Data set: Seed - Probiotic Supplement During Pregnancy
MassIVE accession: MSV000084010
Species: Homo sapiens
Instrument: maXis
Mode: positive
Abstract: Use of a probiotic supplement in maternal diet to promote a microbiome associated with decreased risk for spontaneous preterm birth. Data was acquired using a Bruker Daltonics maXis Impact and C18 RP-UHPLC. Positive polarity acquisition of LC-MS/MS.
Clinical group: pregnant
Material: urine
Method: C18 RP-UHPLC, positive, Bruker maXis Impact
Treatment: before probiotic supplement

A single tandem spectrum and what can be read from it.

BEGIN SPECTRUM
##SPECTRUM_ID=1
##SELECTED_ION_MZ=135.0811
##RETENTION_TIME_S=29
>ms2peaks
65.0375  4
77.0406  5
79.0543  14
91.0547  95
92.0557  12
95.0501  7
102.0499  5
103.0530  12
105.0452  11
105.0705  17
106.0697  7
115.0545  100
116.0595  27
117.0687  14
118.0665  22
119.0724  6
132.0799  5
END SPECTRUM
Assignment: Ion C9H11O+, likely [M+H]+ of C9H10O; structure open.
